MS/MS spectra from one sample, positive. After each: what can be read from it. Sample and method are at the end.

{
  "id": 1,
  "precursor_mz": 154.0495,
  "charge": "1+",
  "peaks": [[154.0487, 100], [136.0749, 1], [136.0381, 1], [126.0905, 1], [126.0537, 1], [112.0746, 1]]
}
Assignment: Ion formula probably C7H8NO3+. A better scan would help confirm this. Elutes at 1.5 min.

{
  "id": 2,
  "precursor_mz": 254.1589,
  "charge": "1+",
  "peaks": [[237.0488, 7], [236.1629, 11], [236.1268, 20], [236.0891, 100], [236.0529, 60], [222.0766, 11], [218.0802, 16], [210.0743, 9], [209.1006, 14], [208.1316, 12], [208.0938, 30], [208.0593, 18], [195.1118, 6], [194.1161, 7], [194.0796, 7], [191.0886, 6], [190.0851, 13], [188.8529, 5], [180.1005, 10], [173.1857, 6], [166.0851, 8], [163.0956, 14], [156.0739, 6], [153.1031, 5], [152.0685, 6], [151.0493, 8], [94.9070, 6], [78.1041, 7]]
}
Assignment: The ion is C10H24NO6+. A better scan would help confirm this. Elutes at 1.5 min.

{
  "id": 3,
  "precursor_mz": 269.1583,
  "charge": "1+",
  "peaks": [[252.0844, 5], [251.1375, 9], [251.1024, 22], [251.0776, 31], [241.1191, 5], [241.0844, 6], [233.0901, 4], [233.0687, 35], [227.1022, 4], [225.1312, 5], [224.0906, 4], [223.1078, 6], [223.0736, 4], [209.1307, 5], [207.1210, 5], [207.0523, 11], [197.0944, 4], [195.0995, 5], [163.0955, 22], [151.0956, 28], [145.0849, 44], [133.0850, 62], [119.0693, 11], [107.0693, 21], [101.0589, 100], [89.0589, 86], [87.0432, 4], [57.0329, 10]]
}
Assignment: Tentative formulas, best first: C11H25O7+ (65% of fragment height). If right, neutral C11H24O7, [M+H]+. Assuming C11H25O7+: assigned ions: 225.1312 C9H21O6+, 207.1210 C9H19O5+, 163.0955 C7H15O4+, 151.0956 C6H15O4+, 145.0849 C7H13O3+, 133.0850 C6H13O3+, 119.0693 C5H11O3+, 107.0693 C4H11O3+, 101.0589 C5H9O2+, 89.0589 C4H9O2+, 57.0329 C3H5O+. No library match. Elutes at 1.5 min.

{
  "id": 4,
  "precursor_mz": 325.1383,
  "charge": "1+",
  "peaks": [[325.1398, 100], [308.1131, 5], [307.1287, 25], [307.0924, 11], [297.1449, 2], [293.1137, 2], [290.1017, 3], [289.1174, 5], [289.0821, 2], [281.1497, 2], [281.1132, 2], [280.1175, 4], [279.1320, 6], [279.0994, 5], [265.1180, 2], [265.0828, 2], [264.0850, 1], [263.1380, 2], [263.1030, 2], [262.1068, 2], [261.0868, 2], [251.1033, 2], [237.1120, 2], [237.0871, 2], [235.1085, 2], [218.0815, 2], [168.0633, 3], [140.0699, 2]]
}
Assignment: Precursor loses 2 H2O to 289.1174, CH2O2 to 279.1320. By mass alone: 140.0699 C7H10NO2+. No formula scored well. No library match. Elutes at 1.6 min.

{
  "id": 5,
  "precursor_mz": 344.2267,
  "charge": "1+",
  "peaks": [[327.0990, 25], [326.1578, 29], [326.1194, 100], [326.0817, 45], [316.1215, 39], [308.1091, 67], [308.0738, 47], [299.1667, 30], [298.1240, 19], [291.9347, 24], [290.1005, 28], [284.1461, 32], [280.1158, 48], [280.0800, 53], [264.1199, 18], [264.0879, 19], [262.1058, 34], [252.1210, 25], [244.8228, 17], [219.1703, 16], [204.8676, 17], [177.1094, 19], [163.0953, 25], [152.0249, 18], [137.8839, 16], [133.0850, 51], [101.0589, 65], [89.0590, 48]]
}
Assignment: Ion formula probably C14H34NO8+. Elutes at 1.7 min.

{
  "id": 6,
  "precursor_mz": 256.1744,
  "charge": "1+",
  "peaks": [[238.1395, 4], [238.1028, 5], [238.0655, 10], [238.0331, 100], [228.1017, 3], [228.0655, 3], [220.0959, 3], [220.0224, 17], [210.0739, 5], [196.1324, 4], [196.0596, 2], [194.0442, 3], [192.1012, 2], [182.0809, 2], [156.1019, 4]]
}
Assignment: Ion formula probably C10H26NO6+. Another ion of the same compound would help confirm this. Elutes at 1.8 min.

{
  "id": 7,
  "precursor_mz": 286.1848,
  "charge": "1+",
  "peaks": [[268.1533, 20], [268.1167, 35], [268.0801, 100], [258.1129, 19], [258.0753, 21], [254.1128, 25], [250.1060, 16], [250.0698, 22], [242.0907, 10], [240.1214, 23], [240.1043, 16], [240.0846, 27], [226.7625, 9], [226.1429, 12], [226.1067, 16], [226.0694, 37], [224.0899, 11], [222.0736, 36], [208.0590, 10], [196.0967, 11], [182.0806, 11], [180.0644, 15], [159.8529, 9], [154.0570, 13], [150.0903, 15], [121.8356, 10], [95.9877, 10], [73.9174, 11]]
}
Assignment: Ion formula probably C11H28NO7+. Another ion of the same compound would help confirm this. Elutes at 1.8 min.

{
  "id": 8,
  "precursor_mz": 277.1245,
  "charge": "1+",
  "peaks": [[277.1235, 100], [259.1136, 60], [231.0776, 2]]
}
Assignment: Ion formula probably C10H22NaO7+. (p = 0.53). Elutes at 1.8 min.
Annotated peaks: 259.1136 C10H20NaO6+; 277.1235 C10H22NaO7+ (precursor)

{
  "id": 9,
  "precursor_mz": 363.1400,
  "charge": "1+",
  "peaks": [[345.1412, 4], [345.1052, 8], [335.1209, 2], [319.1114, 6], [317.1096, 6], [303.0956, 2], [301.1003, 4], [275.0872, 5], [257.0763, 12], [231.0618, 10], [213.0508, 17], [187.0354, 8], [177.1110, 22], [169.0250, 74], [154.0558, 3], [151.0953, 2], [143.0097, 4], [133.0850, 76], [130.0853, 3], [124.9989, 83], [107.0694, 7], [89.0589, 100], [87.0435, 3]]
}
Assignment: Tentatively hexaethylene glycol monophosphate, O=P(O)(O)OCCOCCOCCOCCOCCOCCO (C12H27O10P, [M+H]+). (p = 0.65). Elutes at 1.9 min.
Annotated peaks: 89.0589 C4H9O2+; 107.0694 C4H11O3+; 124.9989 C2H6O4P+; 133.0850 C6H13O3+; 143.0097 C2H8O5P+; 169.0250 C4H10O5P+; 187.0354 C4H12O6P+; 213.0508 C6H14O6P+; 231.0618 C6H16O7P+; 257.0763 C8H18O7P+; 275.0872 C8H20O8P+
Candidates for C12H27O10P [M+H]+, with the chance of each: 65% hexaethylene glycol monophosphate, O=P(O)(O)OCCOCCOCCOCCOCCOCCO; 11% bis[2-[2-(2-hydroxyethoxy)ethoxy]ethyl] hydrogen phosphate, O=P(O)(OCCOCCOCCO)OCCOCCOCCO; 24% none of these

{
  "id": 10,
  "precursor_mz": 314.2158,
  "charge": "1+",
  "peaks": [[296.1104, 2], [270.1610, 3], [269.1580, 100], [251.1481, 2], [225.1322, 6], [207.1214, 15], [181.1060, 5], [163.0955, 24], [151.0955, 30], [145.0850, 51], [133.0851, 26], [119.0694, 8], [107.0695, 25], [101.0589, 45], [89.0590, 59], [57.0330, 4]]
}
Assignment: Ion C13H32NO7+, likely [M+NH4]+ of C13H28O7; structure open. (p = 0.86). Elutes at 1.9 min.
Annotated peaks: 89.0590 C4H9O2+; 101.0589 C5H9O2+; 107.0695 C4H11O3+; 119.0694 C5H11O3+; 133.0851 C6H13O3+; 145.0850 C7H13O3+; 151.0955 C6H15O4+; 163.0955 C7H15O4+; 181.1060 C7H17O5+; 225.1322 C9H21O6+; 269.1580 C11H25O7+

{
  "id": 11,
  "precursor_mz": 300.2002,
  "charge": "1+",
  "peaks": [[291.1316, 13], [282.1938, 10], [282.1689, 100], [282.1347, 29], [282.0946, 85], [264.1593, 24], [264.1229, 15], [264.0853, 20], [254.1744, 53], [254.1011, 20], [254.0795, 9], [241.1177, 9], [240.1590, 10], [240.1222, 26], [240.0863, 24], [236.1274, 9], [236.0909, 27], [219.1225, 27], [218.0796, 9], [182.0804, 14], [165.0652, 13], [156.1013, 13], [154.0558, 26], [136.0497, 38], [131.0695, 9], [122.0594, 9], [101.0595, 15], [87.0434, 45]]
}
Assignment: Ion formula probably C12H30NO7+. A better scan would help confirm this. Elutes at 1.9 min.

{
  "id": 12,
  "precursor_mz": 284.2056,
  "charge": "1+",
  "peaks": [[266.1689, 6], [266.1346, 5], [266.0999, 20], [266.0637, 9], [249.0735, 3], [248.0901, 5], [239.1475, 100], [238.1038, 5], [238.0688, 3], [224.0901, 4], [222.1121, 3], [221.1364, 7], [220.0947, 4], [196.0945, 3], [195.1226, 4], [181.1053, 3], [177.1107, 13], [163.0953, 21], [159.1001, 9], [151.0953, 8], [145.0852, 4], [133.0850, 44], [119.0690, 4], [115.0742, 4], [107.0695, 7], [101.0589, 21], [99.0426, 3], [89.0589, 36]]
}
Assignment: Ion formula probably C12H30NO6+. (p = 0.76). Elutes at 2.0 min.
Annotated peaks: 89.0589 C4H9O2+; 101.0589 C5H9O2+; 107.0695 C4H11O3+; 133.0850 C6H13O3+; 145.0852 C7H13O3+; 151.0953 C6H15O4+; 221.1364 C10H21O5+; 239.1475 C10H23O6+

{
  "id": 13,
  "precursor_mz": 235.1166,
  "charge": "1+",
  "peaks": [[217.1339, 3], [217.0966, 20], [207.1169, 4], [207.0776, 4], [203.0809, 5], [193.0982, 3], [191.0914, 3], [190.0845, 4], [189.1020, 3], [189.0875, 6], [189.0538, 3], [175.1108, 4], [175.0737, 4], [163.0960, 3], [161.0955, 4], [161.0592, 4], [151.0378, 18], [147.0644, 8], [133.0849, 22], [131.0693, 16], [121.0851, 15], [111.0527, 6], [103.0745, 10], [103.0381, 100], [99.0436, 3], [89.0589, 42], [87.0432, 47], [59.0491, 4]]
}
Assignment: Precursor loses C6H10O4 to 89.0589. Tentative formulas, best first: C10H19O6+ (67% of fragment height). If right, neutral C10H18O6, [M+H]+. Assuming C10H19O6+: assigned ions: 151.0378 C8H7O3+, 147.0644 C6H11O4+, 133.0849 C6H13O3+, 131.0693 C6H11O3+, 121.0851 C5H13O3+, 103.0745 C5H11O2+, 103.0381 C4H7O3+, 89.0589 C4H9O2+, 87.0432 C4H7O2+, 59.0491 C3H7O+. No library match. Elutes at 2.1 min.

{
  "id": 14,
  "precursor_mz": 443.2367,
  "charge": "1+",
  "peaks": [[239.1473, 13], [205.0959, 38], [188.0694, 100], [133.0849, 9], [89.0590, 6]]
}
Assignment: Tentative formulas, best first: C21H35N2O8+ (100% of fragment height). If right, neutral C21H34N2O8, [M+H]+. Assuming C21H35N2O8+: fragments: 239.1473 C10H23O6+, 205.0959 C11H13N2O2+, 188.0694 C11H10NO2+, 133.0849 C6H13O3+, 89.0590 C4H9O2+. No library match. Elutes at 2.2 min.

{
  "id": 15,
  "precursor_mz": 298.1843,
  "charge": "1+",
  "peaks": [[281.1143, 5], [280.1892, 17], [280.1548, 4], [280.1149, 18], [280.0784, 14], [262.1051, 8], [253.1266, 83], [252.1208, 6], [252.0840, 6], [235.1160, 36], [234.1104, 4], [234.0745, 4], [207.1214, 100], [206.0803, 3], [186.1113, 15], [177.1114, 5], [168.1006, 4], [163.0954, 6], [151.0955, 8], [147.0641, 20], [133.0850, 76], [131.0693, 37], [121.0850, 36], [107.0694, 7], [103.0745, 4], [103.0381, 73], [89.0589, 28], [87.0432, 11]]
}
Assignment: Ion C12H28NO7+, likely [M+NH4]+ of C12H24O7; structure open. (p = 0.80). Elutes at 2.2 min.
Annotated peaks: 87.0432 C4H7O2+; 89.0589 C4H9O2+; 103.0381 C4H7O3+; 103.0745 C5H11O2+; 107.0694 C4H11O3+; 121.0850 C5H13O3+; 131.0693 C6H11O3+; 133.0850 C6H13O3+; 147.0641 C6H11O4+; 151.0955 C6H15O4+; 163.0954 C7H15O4+; 186.1113 C9H16NO3+; 207.1214 C9H19O5+; 235.1160 C10H19O6+; 253.1266 C10H21O7+
Candidates for C12H24O7 [M+NH4]+, with the chance of each: 26% CCOC(=O)COCCOCCOCCOCCO; 74% none of these

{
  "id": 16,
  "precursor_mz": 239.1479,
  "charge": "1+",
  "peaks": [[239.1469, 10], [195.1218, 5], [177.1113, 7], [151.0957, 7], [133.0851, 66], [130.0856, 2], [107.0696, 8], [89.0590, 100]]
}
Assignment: Tentatively pentaethylene glycol, OCCOCCOCCOCCOCCO (C10H22O6, [M+H]+). Likely class: Organooxygen compounds. (p = 0.61). Elutes at 2.3 min.
Annotated peaks: 89.0590 C4H9O2+; 107.0696 C4H11O3+; 133.0851 C6H13O3+; 151.0957 C6H15O4+; 195.1218 C8H19O5+; 239.1469 C10H23O6+ (precursor)
Candidates for C10H22O6 [M+H]+, with the chance of each: 61% pentaethylene glycol, OCCOCCOCCOCCOCCO; 39% none of these

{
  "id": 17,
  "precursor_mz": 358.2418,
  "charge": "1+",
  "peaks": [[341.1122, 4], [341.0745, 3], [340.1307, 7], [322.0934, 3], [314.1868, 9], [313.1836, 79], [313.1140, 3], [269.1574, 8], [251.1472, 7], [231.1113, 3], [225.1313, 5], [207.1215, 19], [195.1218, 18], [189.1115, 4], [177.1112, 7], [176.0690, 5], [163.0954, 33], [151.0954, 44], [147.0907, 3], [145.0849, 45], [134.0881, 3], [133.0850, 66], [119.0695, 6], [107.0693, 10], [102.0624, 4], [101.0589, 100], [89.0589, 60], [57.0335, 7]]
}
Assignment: Ion C15H36NO8+, likely [M+NH4]+ of C15H32O8; structure open. (p = 0.85). Elutes at 2.3 min.
Annotated peaks: 57.0335 C3H5O+; 89.0589 C4H9O2+; 101.0589 C5H9O2+; 107.0693 C4H11O3+; 119.0695 C5H11O3+; 133.0850 C6H13O3+; 145.0849 C7H13O3+; 151.0954 C6H15O4+; 163.0954 C7H15O4+; 195.1218 C8H19O5+; 225.1313 C9H21O6+; 269.1574 C11H25O7+; 313.1836 C13H29O8+

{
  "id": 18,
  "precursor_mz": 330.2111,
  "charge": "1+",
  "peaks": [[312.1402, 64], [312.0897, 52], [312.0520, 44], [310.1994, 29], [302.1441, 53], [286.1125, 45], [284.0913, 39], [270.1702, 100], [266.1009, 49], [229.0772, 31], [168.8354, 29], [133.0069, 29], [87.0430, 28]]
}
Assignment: Ion formula probably C13H32NO8+. Another ion of the same compound would help confirm this. Elutes at 2.3 min.

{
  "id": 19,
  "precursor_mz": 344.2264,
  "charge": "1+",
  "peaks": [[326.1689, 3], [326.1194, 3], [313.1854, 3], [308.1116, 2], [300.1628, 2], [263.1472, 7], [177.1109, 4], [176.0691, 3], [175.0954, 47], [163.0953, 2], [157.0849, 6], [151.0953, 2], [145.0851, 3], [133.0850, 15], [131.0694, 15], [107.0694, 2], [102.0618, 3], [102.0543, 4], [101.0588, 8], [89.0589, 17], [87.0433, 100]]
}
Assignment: [M+NH4]+ of C14H30O8, probably heptaethylene glycol, OCCOCCOCCOCCOCCOCCOCCO. (p = 0.79). Elutes at 2.4 min.
Annotated peaks: 87.0433 C4H7O2+; 89.0589 C4H9O2+; 101.0588 C5H9O2+; 131.0694 C6H11O3+; 133.0850 C6H13O3+; 157.0849 C8H13O3+; 175.0954 C8H15O4+; 263.1472 C12H23O6+
Candidates for C14H30O8 [M+NH4]+, with the chance of each: 79% heptaethylene glycol, OCCOCCOCCOCCOCCOCCOCCO; 21% none of these

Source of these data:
Source given for the study: environmental samples
Acquired on: LTQ Orbitrap Elite
Material: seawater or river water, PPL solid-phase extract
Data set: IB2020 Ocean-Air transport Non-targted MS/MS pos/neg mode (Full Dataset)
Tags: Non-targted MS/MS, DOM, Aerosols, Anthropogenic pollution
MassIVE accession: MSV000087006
